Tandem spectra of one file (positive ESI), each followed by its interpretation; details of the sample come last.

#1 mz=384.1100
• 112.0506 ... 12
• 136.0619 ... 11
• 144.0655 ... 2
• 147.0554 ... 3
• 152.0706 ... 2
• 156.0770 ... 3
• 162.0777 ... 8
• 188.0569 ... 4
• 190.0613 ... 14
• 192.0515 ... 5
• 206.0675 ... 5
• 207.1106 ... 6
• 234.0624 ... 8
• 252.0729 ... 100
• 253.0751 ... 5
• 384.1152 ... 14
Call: Fragments with one fitting formula: 162.0777 C7H8N5+, 112.0506 C4H6N3O+. RT 0.6 min.

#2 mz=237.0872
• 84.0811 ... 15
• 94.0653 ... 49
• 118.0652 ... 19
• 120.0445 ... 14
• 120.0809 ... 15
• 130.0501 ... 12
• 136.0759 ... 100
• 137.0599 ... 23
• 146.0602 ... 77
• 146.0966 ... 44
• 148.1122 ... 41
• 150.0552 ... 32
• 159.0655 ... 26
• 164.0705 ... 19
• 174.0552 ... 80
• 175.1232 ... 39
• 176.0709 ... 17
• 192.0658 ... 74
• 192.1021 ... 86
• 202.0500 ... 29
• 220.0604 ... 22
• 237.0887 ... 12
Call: [M+H]+ of C11H12N2O4, probably Formylkynurenine, NC(CC(=O)c1ccccc1NC=O)C(=O)O. Class: Organooxygen compounds. RT 0.6 min.
Peaks:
- m/z 84.0811 C5H10N+
- m/z 94.0653 C6H8N+
- m/z 118.0652 C8H8N+
- m/z 120.0445 C7H6NO+ (piece *c1ccccc1NC=O)
- m/z 120.0809 C8H10N+
- m/z 130.0501 C5H8NO3+
- m/z 136.0759 C8H10NO+
- m/z 137.0599 C8H9O2+
- m/z 146.0602 C9H8NO+ loss of C2H5NO3
- m/z 146.0966 C10H12N+ loss of CHNO4
- m/z 150.0552 C8H8NO2+ (piece *C(=O)c1ccccc1NC=O)
- m/z 159.0655 C7H11O4+ loss of C4H2N2
- m/z 164.0705 C9H10NO2+ (piece *CC(=O)c1ccccc1NC=O)
- m/z 174.0552 C10H8NO2+ loss of CH5NO2
- m/z 176.0709 C10H10NO2+ loss of CH3NO2
- m/z 192.0658 C10H10NO3+ loss of CH3NO
- m/z 202.0500 C11H8NO3+ loss of H2O + NH3
- m/z 220.0604 C11H10NO4+ loss of NH3
- m/z 237.0887 C11H13N2O4+ (precursor)
Structure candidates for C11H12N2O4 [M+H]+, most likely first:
- Formylkynurenine, NC(CC(=O)c1ccccc1NC=O)C(=O)O, p=0.86
- none of these, p=0.14

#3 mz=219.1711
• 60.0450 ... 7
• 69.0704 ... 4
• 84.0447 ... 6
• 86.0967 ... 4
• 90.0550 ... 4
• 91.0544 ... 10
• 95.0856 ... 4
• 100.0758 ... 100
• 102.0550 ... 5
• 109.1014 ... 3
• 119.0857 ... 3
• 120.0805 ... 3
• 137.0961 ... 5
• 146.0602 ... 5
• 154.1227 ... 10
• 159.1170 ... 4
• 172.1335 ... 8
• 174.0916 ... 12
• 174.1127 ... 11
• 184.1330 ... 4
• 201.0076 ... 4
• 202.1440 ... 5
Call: Ion formula probably C10H23N2O3+. RT 1.1 min.
Peaks:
- m/z 60.0450 C2H6NO+
- m/z 69.0704 C5H9+
- m/z 84.0447 C4H6NO+
- m/z 90.0550 C3H8NO2+
- m/z 91.0544 C7H7+
- m/z 95.0856 C7H11+
- m/z 100.0758 C5H10NO+
- m/z 102.0550 C4H8NO2+
- m/z 137.0961 C9H13O+ loss of CH10N2O2
- m/z 154.1227 C9H16NO+ loss of CH7NO2
- m/z 172.1335 C9H18NO2+ loss of CH5NO
- m/z 174.1127 C8H16NO3+ loss of C2H7N
- m/z 202.1440 C10H20NO3+ loss of NH3

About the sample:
Source: Homo sapiens
Instrument: Q Exactive
Method: C18 positive ESI, Q Exactive
Material: urine
Extract: methanol
Clinical group: healthy
Project: Amerindians UrbanizationGradient
Tags: feces, urine, skin, urban
Accession: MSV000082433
